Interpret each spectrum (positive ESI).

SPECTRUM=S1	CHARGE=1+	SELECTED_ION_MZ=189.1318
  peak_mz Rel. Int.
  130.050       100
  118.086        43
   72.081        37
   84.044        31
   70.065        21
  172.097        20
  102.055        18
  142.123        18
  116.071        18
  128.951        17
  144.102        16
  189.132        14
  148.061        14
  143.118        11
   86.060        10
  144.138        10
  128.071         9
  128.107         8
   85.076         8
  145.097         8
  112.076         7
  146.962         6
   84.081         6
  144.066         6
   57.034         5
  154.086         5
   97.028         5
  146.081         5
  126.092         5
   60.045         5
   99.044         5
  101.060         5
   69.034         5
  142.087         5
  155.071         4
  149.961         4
Low-mass fragments fit 57.034 C3H5O+. Elutes at 0.3 min.

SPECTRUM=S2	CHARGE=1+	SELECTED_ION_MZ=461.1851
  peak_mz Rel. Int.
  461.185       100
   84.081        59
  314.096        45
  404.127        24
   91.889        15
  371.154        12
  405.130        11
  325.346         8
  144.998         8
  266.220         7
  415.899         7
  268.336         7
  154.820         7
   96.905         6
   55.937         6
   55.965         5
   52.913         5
Low-mass fragments fit 84.081 C5H10N+. Formula candidates: C22H29N4O5S+ (46% of fragment height). Elutes at 0.5 min.

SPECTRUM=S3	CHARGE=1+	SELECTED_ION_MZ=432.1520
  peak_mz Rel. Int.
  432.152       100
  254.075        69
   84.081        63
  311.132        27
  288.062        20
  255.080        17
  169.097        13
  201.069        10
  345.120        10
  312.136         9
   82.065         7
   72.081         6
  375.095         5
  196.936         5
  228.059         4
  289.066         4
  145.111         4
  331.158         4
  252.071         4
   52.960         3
Low-mass fragments fit 169.097 C8H13N2O2+, 84.081 C5H10N+, 82.065 C5H8N+, 72.081 C4H10N+. Elutes at 0.5 min.

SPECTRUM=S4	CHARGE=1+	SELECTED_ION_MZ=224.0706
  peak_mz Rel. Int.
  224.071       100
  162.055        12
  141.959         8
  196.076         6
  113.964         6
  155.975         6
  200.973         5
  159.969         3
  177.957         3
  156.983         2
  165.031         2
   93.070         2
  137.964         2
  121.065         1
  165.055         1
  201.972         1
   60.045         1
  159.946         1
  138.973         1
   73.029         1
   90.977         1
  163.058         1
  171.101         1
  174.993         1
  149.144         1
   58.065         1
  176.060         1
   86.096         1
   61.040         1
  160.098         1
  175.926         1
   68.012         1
Ion formula probably C14H10NO2+. Elutes at 0.5 min.

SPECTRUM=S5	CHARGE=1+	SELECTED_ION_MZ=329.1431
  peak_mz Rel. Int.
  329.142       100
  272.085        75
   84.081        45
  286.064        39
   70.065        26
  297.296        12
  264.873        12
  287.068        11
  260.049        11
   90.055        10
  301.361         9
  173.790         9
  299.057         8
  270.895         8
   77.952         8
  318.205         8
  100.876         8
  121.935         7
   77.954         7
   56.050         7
Tentatively 2-hydroxymethylolanzapine, CN1CCN(C2=Nc3ccccc3Nc3sc(CO)cc32)CC1 (C17H20N4OS, [M+H]+). Elutes at 0.6 min.

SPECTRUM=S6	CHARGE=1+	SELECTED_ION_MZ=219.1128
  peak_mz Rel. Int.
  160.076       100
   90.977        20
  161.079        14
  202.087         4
[M+H]+ of C12H14N2O2; probably N-Acetylserotonin, CC(=O)NCCc1c[nH]c2ccc(O)cc12 or a near isomer. Class: Indoles and derivatives. Confidence 0.80. Elutes at 2.0 min.
Peak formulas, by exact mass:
- 160.076 C10H10NO+ (loss of C2H5NO)
- 202.087 C12H12NO2+ (loss of NH3)
Candidates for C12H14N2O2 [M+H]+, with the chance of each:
- 36% N-Acetylserotonin, CC(=O)NCCc1c[nH]c2ccc(O)cc12
- 64% none of these

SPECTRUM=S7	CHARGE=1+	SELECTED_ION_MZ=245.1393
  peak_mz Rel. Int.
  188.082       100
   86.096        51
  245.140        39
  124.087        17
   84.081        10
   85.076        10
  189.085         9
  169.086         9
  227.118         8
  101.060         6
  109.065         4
Formula candidates: C13H17N4O+ (61% of fragment height). The first would be C13H16N4O as [M+H]+. If C13H17N4O+: main product ions: 188.082 C10H10N3O+, 124.087 C6H10N3+, 109.065 C7H9O+, 86.096 C5H12N+, 85.076 C4H9N2+, 84.081 C5H10N+. Elutes at 2.1 min.

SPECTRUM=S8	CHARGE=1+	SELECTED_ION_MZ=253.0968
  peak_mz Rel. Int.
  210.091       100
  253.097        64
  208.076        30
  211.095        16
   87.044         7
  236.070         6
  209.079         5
Tentatively Oxcarbazepine, NC(=O)N1c2ccccc2CC(=O)c2ccccc21 or a related isomer (C15H12N2O2, [M+H]+). Class: Benzazepines. Confidence 0.70. Elutes at 2.1 min.
Peak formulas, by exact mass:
- 87.044 C4H7O2+ (loss of C11H6N2)
- 208.076 C14H10NO+ (loss of CH3NO)
- 210.091 C14H12NO+ (loss of HNCO)
- 236.070 C15H10NO2+ (loss of NH3)
- 253.097 C15H13N2O2+ (precursor)
Candidates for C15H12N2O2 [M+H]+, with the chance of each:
- 42% Oxcarbazepine, NC(=O)N1c2ccccc2CC(=O)c2ccccc21
- 10% NC(=O)N1C2=CC3OC3C=C2C=Cc2ccccc21
- 4% Carbamazepine-10,11-epoxide, NC(=O)N1c2ccccc2C2OC2c2ccccc21
- 3% 2-Hydroxycarbamazepine, NC(=O)N1c2ccccc2C=Cc2cc(O)ccc21
- 41% none of these

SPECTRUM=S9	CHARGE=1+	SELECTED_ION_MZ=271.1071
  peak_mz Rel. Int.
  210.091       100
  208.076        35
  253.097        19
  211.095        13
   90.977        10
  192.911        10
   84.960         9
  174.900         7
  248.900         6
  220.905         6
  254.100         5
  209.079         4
Mass differences fit H2O to 253.097. Formula candidates: C15H15N2O3+ (39% of fragment height). The first would be C15H14N2O3 as [M+H]+. If C15H15N2O3+: assigned ions: 253.097 C15H13N2O2+, 210.091 C14H12NO+, 208.076 C14H10NO+. Elutes at 2.1 min.

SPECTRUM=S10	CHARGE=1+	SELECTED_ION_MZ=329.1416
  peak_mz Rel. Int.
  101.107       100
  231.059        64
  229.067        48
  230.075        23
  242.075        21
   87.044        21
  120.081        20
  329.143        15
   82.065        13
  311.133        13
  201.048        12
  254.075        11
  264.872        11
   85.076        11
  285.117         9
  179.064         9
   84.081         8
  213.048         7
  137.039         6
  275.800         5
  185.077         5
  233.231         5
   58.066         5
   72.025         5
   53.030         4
Low-mass fragments fit 120.081 C8H10N+, 101.107 C5H13N2+, 87.044 C4H7O2+, 85.076 C4H9N2+, 84.081 C5H10N+, 82.065 C5H8N+. Elutes at 2.1 min.

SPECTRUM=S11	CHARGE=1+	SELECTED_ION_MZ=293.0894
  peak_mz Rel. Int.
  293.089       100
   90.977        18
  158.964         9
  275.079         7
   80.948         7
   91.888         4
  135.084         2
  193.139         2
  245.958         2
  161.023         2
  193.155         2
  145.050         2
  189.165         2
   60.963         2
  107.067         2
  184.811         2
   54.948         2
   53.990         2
Mass differences fit H2O to 275.079. Low-mass fragments fit 145.050 C6H9O4+. Elutes at 2.3 min.

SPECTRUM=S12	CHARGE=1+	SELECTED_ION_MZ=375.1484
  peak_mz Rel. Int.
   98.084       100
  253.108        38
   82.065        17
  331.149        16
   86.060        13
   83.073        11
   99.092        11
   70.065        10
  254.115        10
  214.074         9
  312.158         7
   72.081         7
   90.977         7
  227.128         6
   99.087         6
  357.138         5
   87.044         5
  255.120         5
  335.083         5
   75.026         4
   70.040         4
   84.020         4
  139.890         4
Formula candidates: C18H23N4O3S+ (75% of fragment height). The first would be C18H22N4O3S as [M+H]+. If C18H23N4O3S+: main product ions: 357.138 C18H21N4O2S+, 253.108 C14H13N4O+, 99.092 C5H11N2+, 87.044 C4H7O2+, 86.060 C4H8NO+, 82.065 C5H8N+, 75.026 C3H7S+, 72.081 C4H10N+, 70.065 C4H8N+. Elutes at 2.3 min.

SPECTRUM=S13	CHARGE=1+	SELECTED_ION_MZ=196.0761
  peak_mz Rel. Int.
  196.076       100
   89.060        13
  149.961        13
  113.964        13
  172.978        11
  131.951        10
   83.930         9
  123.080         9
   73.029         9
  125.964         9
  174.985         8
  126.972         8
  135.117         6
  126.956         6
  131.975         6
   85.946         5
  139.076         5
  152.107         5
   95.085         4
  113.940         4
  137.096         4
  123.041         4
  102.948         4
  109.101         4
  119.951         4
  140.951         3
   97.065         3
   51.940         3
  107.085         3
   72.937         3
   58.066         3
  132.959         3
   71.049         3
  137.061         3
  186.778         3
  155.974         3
Low-mass fragments fit 89.060 C4H9O2+, 73.029 C3H5O2+, 71.049 C4H7O+, 58.066 C3H8N+. Elutes at 2.4 min.

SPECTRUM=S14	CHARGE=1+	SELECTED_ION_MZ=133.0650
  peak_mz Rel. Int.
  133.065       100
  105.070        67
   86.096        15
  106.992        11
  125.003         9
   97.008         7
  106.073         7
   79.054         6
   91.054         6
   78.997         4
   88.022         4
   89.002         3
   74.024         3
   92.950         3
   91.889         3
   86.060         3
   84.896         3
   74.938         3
Mass differences fit CO to 105.070. Low-mass fragments fit 105.070 C8H9+, 91.054 C7H7+, 86.096 C5H12N+, 79.054 C6H7+. Elutes at 2.4 min.

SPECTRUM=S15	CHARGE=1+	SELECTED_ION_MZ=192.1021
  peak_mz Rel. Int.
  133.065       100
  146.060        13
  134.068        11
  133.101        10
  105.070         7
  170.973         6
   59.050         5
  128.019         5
Ion formula probably C11H14NO2+. Confidence 0.87. Elutes at 2.4 min.
Peak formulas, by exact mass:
- 59.050 C3H7O+ (loss of C8H7NO)
- 105.070 C8H9+ (loss of C3H5NO2)
- 133.065 C9H9O+ (loss of C2H5NO)
- 133.101 C10H13+ (loss of CHNO2)
- 146.060 C9H8NO+ (loss of C2H6O)

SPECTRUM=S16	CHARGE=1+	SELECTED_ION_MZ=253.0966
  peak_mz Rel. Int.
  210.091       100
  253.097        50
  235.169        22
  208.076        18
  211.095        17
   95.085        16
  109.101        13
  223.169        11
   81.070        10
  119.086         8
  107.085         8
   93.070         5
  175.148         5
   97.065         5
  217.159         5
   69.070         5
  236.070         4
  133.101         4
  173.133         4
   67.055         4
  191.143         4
Mass differences fit HNCO to 210.091, CH3NO to 208.076. Low-mass fragments fit 119.086 C9H11+, 107.085 C8H11+, 97.065 C6H9O+, 95.085 C7H11+, 93.070 C7H9+, 81.070 C6H9+. Formula candidates: C15H13N2O2+ (68% of fragment height). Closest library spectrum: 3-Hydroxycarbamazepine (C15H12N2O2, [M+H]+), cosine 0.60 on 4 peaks; too weak to name it. Elutes at 2.5 min.

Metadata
Sample origin: Homo sapiens
Instrument: Q Exactive
Preparation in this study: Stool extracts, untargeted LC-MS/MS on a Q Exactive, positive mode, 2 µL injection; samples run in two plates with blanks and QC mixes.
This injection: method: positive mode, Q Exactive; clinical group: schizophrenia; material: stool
Data set: Schizophrenia and aging study
Keywords: Metabolomics, Stool, LC/MS
